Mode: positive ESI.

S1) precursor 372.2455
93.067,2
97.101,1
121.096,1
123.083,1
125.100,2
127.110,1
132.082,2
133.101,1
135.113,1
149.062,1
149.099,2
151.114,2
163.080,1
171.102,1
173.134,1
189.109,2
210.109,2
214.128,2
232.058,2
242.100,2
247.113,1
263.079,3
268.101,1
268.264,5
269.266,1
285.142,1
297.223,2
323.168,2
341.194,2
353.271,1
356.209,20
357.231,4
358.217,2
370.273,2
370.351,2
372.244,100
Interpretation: Ion formula probably C25H30N3+. This scan alone may not settle the call. tR 315 s.

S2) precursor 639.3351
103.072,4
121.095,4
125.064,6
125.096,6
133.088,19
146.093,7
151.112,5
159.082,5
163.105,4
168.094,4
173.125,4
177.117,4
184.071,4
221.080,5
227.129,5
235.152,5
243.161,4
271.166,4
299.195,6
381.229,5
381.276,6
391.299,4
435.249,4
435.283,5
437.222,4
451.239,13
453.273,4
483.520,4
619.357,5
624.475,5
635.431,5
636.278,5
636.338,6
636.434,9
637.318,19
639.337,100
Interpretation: Ion formula probably C31H52NaO12+. This scan alone may not settle the call. tR 316 s.

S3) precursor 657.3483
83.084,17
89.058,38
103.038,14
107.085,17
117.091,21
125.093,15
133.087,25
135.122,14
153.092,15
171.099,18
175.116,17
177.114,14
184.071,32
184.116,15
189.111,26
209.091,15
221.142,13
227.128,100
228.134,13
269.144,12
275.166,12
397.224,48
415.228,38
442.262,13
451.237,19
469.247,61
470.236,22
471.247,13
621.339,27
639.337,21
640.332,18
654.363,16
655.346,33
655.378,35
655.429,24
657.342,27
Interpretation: Mass differences fit H2O to 639.337. By mass alone: 107.085 C8H11+. Ranked ion formulas (unconfirmed): C34H49N4O9+, score 0.12. tR 314 s.

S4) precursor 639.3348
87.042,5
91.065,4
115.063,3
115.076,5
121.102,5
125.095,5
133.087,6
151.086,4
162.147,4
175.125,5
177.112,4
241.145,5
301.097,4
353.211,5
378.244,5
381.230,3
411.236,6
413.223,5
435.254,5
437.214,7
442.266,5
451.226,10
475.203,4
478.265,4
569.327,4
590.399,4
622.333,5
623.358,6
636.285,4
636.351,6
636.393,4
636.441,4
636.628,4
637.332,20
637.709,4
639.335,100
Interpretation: Ion formula probably C31H52NaO12+. This scan alone may not settle the call. tR 315 s.

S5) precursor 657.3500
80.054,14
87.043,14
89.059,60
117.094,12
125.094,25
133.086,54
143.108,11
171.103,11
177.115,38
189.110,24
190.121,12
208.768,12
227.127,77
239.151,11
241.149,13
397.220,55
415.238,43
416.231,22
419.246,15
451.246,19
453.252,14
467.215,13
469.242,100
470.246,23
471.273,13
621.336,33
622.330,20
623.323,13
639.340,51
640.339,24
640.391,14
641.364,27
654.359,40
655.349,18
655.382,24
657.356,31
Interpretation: Mass differences fit H2O to 639.340. By mass alone: 133.086 C6H13O3+, 89.059 C4H9O2+. Ranked ion formulas (unconfirmed): C34H49N4O9+, score 0.15. tR 313 s.

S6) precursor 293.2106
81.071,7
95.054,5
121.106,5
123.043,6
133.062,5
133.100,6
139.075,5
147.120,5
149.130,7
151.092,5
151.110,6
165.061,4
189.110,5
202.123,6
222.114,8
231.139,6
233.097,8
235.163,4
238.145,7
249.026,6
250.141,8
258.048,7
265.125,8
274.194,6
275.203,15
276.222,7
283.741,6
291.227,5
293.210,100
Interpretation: Ion formula probably C18H29O3+. tR 319 s.

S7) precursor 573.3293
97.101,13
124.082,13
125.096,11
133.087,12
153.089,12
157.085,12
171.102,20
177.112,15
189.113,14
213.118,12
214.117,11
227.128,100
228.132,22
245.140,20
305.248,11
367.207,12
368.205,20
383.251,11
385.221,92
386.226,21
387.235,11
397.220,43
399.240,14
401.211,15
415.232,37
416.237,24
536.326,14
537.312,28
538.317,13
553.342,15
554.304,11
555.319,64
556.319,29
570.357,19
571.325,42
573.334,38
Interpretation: Ion formula probably C30H45N4O7+. This scan alone may not settle the call. tR 312 s.
Peak formulas, by exact mass: m/z 97.101 C7H13+; m/z 125.096 C8H13O+; m/z 153.089 C7H11N3O+•; m/z 157.085 C8H13O3+; m/z 171.102 C9H15O3+; m/z 245.140 C13H17N4O+; m/z 305.248 C20H33O2+; m/z 367.207 C27H27O+; m/z 383.251 C15H35N4O7+ (C15H10 lost); m/z 385.221 C20H33O7+ (C10H12N4 lost); m/z 387.235 C18H33N3O6+•; m/z 399.240 C22H31N4O3+ (C8H14O4 lost); m/z 401.211 C27H29O3+ (C3H16N4O4 lost); m/z 415.232 C19H33N3O7+•; m/z 555.319 C30H43N4O6+ (H2O lost); m/z 573.334 precursor

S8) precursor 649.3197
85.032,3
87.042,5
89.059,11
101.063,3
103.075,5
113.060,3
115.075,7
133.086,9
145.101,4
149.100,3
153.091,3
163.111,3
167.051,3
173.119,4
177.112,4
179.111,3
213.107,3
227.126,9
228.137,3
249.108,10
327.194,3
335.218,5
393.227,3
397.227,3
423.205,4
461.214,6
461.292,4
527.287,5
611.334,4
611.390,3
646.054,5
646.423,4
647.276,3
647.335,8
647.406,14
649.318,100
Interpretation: Ion formula probably C32H50NaO12+. tR 314 s.

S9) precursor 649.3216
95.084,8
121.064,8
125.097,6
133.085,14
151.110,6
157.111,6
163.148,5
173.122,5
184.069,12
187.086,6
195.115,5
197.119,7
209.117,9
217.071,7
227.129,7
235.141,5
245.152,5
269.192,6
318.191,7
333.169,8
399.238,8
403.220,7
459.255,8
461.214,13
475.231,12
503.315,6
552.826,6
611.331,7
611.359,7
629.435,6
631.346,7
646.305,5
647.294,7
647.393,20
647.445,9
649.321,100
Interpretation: By mass alone: 163.148 C12H19+, 125.097 C8H13O+. tR 316 s.

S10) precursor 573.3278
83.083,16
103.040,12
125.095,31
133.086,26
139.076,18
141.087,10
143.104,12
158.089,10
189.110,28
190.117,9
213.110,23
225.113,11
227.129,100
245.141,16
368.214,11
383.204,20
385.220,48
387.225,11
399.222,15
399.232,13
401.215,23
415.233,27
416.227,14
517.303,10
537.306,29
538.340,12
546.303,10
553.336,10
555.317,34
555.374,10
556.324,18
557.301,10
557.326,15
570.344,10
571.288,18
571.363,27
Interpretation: Ion formula probably C30H45N4O7+. tR 314 s.
Peak formulas, by exact mass: m/z 125.095 C8H13O+; m/z 139.076 C8H11O2+; m/z 213.110 C9H15N3O3+•; m/z 227.129 C13H15N4+; m/z 245.141 C15H19NO2+•; m/z 368.214 C27H28O+•; m/z 383.204 C18H29N3O6+•; m/z 385.220 C18H31N3O6+•; m/z 399.222 C18H31N4O6+ (C12H14O lost); m/z 399.232 C28H31O2+ (C2H14N4O5 lost); m/z 401.215 C18H31N3O7+•; m/z 415.233 C22H31N4O4+ (C8H14O3 lost); m/z 416.227 C18H32N4O7+•; m/z 517.303 C27H41N4O6+ (C3H4O lost); m/z 537.306 C30H41N4O5+ (2 H2O lost); m/z 555.317 C30H43N4O6+ (H2O lost); m/z 556.324 C30H44N4O6+•

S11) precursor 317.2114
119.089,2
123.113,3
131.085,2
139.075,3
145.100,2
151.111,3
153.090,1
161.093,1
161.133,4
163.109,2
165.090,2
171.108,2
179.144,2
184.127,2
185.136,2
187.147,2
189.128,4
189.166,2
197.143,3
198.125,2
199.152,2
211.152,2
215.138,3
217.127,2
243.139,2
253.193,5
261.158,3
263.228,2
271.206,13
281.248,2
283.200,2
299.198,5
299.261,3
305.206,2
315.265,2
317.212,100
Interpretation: C20H29O3+; most likely C20H28O3 as [M+H]+. No structure assigned. tR 320 s.

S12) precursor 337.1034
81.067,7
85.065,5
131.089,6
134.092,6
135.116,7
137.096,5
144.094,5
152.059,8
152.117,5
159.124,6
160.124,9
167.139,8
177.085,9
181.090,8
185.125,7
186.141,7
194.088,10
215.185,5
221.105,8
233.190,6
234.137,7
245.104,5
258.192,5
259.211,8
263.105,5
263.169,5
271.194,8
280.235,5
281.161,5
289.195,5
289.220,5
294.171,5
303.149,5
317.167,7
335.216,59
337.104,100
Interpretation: Ion formula probably C18H18NaO5+. This scan alone may not settle the call. tR 313 s.

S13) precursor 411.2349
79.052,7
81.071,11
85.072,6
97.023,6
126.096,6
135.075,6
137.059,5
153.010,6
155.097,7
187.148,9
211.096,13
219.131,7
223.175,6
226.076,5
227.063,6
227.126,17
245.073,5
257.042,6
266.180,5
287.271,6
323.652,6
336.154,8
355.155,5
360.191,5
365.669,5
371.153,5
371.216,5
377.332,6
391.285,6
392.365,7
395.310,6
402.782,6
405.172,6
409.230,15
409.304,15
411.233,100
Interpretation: Ion formula probably C20H36NaO7+. This ion alone may not settle the call. tR 315 s.

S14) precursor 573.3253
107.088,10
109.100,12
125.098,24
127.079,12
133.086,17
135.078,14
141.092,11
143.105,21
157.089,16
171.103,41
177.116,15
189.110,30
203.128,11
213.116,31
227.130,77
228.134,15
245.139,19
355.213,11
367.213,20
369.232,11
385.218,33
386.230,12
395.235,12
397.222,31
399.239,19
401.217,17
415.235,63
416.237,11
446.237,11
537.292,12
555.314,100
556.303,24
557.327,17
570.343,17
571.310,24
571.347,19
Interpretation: Ion formula probably C30H45N4O7+. This scan alone may not settle the call. tR 313 s.

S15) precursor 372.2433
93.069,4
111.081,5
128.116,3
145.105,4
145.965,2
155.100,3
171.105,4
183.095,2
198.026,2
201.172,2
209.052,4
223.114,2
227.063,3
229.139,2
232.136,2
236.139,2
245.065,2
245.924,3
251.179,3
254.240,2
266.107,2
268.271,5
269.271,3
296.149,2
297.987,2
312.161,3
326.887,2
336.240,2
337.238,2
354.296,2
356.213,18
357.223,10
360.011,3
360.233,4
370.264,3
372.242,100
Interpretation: Ion formula probably C25H30N3+. tR 315 s.

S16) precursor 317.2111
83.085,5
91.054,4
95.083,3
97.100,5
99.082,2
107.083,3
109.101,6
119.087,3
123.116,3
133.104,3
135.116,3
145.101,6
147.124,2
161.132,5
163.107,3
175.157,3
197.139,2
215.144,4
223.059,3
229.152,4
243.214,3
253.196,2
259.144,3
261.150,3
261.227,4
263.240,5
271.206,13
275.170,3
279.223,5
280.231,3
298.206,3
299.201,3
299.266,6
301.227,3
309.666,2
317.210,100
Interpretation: Ion formula C20H29O3+; adduct and structure open. tR 318 s.
